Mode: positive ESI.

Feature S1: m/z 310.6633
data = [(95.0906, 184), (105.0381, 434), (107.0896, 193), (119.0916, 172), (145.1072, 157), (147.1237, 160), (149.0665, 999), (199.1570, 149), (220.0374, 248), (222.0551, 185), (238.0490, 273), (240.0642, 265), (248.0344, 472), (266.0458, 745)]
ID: Unknown. Eluted at 6.1 min.

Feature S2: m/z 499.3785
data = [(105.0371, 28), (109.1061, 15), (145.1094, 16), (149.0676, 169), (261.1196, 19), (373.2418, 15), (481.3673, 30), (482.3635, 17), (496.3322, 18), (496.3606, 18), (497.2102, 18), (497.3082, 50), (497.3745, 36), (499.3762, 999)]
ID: Precursor loses H2O to 481.3673. Eluted at 6.2 min.

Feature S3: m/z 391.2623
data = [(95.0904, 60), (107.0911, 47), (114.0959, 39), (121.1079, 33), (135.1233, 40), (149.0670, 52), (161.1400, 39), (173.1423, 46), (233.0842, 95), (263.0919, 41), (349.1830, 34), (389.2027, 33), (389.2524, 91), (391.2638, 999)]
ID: Low-mass fragments fit 161.1400 C6H17N4O+. Eluted at 6.2 min.

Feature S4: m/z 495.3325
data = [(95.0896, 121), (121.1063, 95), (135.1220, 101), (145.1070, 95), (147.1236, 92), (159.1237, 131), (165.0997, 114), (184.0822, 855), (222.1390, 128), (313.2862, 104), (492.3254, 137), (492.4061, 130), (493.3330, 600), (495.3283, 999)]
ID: Low-mass fragments fit 147.1236 C5H15N4O+. Eluted at 6.3 min.

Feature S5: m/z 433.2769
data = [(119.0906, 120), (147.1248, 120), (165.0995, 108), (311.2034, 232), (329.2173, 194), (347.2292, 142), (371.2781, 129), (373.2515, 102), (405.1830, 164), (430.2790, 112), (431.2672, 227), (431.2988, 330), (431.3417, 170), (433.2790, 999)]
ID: Low-mass fragments fit 147.1248 C5H15N4O+. Eluted at 6.4 min.

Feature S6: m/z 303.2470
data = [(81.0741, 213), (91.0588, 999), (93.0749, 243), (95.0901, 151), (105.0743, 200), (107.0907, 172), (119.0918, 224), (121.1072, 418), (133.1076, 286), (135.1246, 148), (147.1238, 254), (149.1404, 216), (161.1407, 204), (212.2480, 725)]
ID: Low-mass fragments fit 149.1404 C5H17N4O+, 147.1238 C5H15N4O+. Eluted at 6.5 min.

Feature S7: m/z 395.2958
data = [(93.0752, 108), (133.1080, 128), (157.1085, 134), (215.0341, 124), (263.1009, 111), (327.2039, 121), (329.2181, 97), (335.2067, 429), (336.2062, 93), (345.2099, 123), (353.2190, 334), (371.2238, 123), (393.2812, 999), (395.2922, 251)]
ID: No annotation. Eluted at 6.5 min.

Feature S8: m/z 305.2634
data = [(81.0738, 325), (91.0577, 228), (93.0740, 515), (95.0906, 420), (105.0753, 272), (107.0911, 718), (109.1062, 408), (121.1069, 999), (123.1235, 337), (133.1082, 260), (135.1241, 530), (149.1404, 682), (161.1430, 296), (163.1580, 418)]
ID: Low-mass fragments fit 149.1404 C5H17N4O+. Eluted at 6.6 min.

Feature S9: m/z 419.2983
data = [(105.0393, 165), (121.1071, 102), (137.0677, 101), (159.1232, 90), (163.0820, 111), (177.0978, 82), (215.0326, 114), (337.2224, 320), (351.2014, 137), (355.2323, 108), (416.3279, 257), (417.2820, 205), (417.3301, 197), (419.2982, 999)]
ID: No annotation. Eluted at 6.7 min.

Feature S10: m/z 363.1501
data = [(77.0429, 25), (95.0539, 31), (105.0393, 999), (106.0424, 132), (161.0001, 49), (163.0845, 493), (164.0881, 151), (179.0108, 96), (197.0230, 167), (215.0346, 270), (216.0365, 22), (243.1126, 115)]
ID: Formula candidates: C17H23N4O3S+ (score 0.15, explains 90%). Eluted at 6.7 min.

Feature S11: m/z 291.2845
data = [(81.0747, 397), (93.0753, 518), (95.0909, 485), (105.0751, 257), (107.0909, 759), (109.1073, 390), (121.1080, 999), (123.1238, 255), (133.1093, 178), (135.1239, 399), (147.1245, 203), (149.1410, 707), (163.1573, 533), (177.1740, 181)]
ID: Low-mass fragments fit 147.1245 C5H15N4O+. Eluted at 6.9 min.

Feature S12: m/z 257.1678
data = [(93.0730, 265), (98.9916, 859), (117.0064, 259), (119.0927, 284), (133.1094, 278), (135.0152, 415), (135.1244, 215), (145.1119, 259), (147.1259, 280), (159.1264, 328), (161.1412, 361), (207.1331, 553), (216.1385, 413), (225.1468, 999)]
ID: Unassigned. Eluted at 7.1 min.

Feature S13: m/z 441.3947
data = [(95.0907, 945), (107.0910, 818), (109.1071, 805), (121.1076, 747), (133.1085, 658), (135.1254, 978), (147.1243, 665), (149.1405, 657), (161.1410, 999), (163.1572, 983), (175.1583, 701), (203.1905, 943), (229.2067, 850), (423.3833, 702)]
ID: Precursor loses H2O to 423.3833. Low-mass fragments fit 163.1572 C6H19N4O+, 161.1410 C6H17N4O+, 149.1405 C5H17N4O+, 147.1243 C5H15N4O+. Eluted at 7.2 min.

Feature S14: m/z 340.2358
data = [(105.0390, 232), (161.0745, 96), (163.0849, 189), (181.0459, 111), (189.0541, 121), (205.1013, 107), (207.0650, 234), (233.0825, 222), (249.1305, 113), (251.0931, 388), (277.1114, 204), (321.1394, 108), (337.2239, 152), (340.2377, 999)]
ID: No confident match or formula. Eluted at 7.3 min.

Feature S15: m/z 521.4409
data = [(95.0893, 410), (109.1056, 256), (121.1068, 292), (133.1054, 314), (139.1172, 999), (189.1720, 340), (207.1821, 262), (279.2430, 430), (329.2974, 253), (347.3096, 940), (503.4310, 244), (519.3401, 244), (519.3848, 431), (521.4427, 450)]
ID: Precursor loses H2O to 503.4310. Eluted at 7.8 min.

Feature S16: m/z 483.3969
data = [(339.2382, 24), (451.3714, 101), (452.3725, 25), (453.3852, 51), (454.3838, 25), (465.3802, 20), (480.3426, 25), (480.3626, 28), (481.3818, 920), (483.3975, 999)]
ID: Precursor loses CH4O to 451.3714. Formula candidates: C31H51N2O2+ (score 0.29, explains 66%). Eluted at 8.1 min.

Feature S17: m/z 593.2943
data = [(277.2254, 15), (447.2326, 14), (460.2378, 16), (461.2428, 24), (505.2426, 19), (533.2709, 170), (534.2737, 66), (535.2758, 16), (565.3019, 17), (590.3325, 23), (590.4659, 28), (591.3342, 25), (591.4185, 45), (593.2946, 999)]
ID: Precursor loses CO to 565.3019, C2H4O2 to 533.2709. Eluted at 8.3 min.

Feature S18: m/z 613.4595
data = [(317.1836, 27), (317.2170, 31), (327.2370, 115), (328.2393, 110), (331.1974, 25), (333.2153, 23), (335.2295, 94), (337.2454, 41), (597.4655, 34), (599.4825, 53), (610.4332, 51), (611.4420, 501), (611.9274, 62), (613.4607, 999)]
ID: Formula candidates: C37H61N2O5+ (score 0.14, explains 83%). Eluted at 8.5 min.

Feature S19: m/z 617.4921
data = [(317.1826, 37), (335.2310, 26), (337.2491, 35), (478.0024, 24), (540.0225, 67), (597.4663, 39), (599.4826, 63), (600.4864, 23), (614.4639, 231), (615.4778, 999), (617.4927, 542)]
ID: Formula candidates: C37H65N2O5+ (score 0.23, explains 80%). Eluted at 8.6 min.

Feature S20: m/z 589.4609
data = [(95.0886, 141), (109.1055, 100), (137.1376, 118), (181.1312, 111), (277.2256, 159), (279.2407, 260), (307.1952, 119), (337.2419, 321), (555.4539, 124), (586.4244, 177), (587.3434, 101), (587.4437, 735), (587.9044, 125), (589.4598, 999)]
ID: Unassigned. Eluted at 8.6 min.

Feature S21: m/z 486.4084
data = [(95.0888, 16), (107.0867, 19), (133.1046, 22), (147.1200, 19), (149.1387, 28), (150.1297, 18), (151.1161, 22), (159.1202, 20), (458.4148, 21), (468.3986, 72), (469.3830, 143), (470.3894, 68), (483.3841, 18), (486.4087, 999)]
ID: Precursor loses NH3 to 469.3830, H2O to 468.3986, CO to 458.4148. Low-mass fragments fit 150.1297 C10H16N+, 149.1387 C5H17N4O+, 107.0867 C8H11+. Eluted at 8.7 min.

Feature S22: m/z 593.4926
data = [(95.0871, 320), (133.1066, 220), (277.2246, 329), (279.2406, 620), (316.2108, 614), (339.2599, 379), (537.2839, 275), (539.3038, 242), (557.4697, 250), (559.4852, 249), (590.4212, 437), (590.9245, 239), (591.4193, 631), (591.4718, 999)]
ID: Precursor loses 2 H2O to 557.4697. Low-mass fragments fit 95.0871 C7H11+. Eluted at 8.8 min.

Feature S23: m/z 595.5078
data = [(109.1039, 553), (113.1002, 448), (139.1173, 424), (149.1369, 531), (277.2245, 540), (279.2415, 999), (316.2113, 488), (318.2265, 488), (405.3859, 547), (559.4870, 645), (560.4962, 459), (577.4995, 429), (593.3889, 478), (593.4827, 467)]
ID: Precursor loses H2O to 577.4995, 2 H2O to 559.4870. Eluted at 9.0 min.

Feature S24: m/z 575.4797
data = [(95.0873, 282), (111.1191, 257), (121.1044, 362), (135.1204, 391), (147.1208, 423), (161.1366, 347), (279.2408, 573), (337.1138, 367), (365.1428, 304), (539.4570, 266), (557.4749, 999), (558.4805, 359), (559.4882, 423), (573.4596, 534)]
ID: Precursor loses 2 H2O to 539.4570. Low-mass fragments fit 95.0873 C7H11+. Eluted at 9.1 min.

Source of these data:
Sample origin: Homo sapiens
Instrument: impact
Study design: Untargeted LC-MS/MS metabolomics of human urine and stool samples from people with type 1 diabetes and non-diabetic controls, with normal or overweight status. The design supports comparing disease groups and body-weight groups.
Run details: method: C18 RP-UHPLC, positive mode, Bruker Maxis Impact; material: Urine
Data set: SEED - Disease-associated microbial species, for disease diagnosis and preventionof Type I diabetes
